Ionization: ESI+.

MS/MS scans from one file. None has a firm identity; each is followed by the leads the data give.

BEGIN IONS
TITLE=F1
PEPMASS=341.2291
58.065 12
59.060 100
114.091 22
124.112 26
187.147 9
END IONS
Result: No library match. Ranked ion formulas (unconfirmed): C14H33N2O7+, score 0.13. By mass alone: 124.112 C8H14N+, 59.060 C2H7N2+, 58.065 C3H8N+.

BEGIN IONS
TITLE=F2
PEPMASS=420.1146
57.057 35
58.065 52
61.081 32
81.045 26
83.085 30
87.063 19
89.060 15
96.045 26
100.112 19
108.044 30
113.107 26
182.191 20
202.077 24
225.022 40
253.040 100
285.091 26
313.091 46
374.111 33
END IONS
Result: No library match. Ranked ion formulas (unconfirmed): C20H23ClN3O3S+, score 0.31. By mass alone: 113.107 C6H13N2+, 100.112 C6H14N+, 96.045 C5H6NO+, 89.060 C4H9O2+, 83.085 C6H11+, 81.045 C4H5N2+, 58.065 C3H8N+. Commonly read as 89.060 (polyethylene glycol unit), though other structures fit.

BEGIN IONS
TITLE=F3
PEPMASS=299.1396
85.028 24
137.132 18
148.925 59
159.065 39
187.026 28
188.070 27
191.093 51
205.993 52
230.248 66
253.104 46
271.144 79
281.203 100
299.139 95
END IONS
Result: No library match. No formula scored well. Losses from the precursor: CO to 271.144. By mass alone: 137.132 C10H17+.

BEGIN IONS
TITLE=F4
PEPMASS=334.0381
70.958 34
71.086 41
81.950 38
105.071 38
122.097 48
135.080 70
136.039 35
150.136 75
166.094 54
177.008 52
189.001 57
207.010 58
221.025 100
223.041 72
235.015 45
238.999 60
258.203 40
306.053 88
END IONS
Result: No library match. No formula scored well. By mass alone: 122.097 C8H12N+, 71.086 C5H11+.

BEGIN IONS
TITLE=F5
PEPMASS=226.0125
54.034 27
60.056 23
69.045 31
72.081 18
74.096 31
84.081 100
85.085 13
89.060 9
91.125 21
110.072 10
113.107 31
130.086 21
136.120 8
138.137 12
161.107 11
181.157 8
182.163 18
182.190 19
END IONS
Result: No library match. No formula scored well. By mass alone: 89.060 C4H9O2+, 69.045 C3H5N2+, 54.034 C3H4N+.

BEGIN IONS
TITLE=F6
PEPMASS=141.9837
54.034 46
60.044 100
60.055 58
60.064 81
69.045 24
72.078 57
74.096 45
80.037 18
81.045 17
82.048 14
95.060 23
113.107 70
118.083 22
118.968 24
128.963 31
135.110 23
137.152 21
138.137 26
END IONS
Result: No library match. No formula scored well.

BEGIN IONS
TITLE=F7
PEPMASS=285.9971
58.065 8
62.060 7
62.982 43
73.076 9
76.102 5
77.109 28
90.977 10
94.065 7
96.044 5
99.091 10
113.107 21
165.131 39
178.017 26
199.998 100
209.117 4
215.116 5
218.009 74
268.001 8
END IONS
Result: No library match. No formula scored well. By mass alone: 73.076 C3H9N2+, 62.060 C2H8NO+, 58.065 C3H8N+.

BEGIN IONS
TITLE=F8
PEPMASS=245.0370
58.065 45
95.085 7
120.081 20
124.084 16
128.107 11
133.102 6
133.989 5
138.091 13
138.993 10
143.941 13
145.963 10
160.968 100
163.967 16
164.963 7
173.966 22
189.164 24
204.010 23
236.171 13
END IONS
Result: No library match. No formula scored well.

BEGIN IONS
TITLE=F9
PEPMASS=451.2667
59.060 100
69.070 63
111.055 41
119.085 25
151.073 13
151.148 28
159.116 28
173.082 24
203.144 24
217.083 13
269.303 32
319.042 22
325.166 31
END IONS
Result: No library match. Ranked ion formulas (unconfirmed): C21H35N6O5+, score 0.15. By mass alone: 159.116 C12H15+, 151.148 C11H19+, 119.085 C9H11+, 111.055 C5H7N2O+, 69.070 C5H9+, 59.060 C2H7N2+.

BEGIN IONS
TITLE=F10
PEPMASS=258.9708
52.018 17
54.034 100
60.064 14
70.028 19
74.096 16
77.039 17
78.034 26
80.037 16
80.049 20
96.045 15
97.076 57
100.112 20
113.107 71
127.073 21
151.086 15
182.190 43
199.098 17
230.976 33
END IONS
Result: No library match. No formula scored well. Losses from the precursor: CO to 230.976. By mass alone: 54.034 C3H4N+, 52.018 C3H2N+.

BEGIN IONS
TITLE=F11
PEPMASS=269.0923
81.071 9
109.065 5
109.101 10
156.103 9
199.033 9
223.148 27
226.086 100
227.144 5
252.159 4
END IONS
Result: Ion formula probably C15H13N2O3+. Confidence 0.89.
Chance of each structure for C15H12N2O3 [M+H]+: 2,3-Dihydroxycarbamazepine, NC(=O)N1c2ccccc2C=Cc2cc(O)c(O)cc21 (0.14); none of these (0.86)

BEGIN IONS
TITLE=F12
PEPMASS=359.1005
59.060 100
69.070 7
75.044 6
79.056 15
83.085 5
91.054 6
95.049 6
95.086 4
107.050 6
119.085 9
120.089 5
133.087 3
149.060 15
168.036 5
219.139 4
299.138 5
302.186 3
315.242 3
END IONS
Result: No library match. Ranked ion formulas (unconfirmed): C14H20N2O7P+, score 0.18. By mass alone: 119.085 C9H11+, 107.050 C7H7O+, 95.049 C6H7O+, 91.054 C7H7+, 83.085 C6H11+, 75.044 C3H7O2+, 69.070 C5H9+, 59.060 C2H7N2+.

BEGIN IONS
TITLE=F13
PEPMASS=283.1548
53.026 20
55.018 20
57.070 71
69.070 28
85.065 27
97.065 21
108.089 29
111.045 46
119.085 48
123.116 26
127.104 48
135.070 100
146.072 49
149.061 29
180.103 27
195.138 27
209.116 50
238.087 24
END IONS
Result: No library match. No formula scored well. By mass alone: 123.116 C9H15+, 119.085 C9H11+, 111.045 C6H7O2+, 97.065 C6H9O+, 85.065 C5H9O+, 69.070 C5H9+, 57.070 C4H9+, 55.018 C3H3O+.

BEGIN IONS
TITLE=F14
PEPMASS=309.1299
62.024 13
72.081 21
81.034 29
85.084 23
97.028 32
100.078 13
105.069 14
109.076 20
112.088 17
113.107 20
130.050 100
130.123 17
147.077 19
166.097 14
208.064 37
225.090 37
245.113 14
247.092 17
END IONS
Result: Ion formula probably C11H21N2O8+. The call may need more than this one scan. Confidence 0.60.
Chance of each structure for C11H20N2O8 [M+H]+: NC(=O)CCC(NCC(=O)C(O)C(O)C(O)CO)C(=O)O (0.26); none of these (0.74)

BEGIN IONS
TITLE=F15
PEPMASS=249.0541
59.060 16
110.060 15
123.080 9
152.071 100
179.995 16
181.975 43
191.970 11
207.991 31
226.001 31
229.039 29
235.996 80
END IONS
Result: Tentatively Paracetamol sulfate, CC(=O)Nc1ccc(OS(=O)(=O)O)cc1 (C8H9NO5S, [M+NH4]+). Much of the strong signal is not assigned to this ion.

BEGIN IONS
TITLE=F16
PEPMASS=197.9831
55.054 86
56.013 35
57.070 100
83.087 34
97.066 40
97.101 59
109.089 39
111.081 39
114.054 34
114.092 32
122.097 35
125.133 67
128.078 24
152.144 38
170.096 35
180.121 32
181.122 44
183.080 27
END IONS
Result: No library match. No formula scored well.

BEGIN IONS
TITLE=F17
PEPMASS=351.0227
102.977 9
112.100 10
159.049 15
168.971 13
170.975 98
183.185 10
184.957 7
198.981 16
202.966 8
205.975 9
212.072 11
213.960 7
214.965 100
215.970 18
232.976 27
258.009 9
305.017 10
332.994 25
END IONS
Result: Likely inorganic or metal-containing ion. Confidence 0.65.

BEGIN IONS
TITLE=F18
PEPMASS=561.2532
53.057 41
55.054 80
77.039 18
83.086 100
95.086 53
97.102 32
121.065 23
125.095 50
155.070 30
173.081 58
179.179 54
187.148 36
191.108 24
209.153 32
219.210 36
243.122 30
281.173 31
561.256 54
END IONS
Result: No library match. Ranked ion formulas (unconfirmed): C24H42NaO13+, score 0.14. By mass alone: 155.070 C8H11O3+, 121.065 C8H9O+, 97.102 C7H13+, 95.086 C7H11+, 83.086 C6H11+, 77.039 C6H5+, 55.054 C4H7+.

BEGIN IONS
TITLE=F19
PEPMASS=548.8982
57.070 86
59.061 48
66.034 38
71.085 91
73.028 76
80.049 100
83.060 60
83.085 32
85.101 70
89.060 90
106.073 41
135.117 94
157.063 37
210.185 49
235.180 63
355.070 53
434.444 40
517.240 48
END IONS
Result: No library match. No formula scored well. By mass alone: 135.117 C10H15+, 89.060 C4H9O2+, 85.101 C6H13+, 83.060 C4H7N2+, 80.049 C5H6N+, 73.028 C3H5O2+, 71.085 C5H11+, 57.070 C4H9+. Commonly read as 89.060 (polyethylene glycol unit), though other structures fit.

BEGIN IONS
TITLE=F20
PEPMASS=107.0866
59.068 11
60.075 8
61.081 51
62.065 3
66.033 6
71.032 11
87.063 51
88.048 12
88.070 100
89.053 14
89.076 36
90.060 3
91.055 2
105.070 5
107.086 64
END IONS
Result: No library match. No formula scored well. Losses from the precursor: CH2O2 to 61.081. By mass alone: 105.070 C8H9+.

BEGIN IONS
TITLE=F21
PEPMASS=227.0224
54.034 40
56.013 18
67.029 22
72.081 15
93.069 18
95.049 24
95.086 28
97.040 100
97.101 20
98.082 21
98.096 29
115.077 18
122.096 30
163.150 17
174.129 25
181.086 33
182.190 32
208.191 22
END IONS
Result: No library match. No formula scored well. By mass alone: 97.040 C4H5N2O+, 95.049 C6H7O+, 67.029 C3H3N2+, 56.013 C2H2NO+, 54.034 C3H4N+.

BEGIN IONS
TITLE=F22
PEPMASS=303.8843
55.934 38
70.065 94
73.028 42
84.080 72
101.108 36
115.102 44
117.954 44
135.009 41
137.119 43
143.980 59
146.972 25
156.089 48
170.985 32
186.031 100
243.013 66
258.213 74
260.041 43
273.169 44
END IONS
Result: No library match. No formula scored well. By mass alone: 101.108 C5H13N2+, 84.080 C5H10N+, 73.028 C3H5O2+, 70.065 C4H8N+. Commonly read as 84.080 (lysine or pipecolate immonium), 70.065 (proline immonium), though other structures fit.

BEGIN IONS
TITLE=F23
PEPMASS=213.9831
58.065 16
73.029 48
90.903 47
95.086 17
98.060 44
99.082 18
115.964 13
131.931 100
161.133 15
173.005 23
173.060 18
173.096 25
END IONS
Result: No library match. No formula scored well.

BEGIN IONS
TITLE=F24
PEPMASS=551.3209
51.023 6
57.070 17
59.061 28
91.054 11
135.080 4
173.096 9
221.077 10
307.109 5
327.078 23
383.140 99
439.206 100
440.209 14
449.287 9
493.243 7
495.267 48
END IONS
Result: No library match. No formula scored well. By mass alone: 91.054 C7H7+, 59.061 C2H7N2+, 57.070 C4H9+, 51.023 C4H3+.

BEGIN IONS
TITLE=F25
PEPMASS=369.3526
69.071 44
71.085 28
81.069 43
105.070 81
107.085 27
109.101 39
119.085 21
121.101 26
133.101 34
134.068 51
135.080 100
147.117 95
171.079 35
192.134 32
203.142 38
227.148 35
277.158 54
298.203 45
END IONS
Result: Ion formula probably C27H45+. Confidence 0.59.
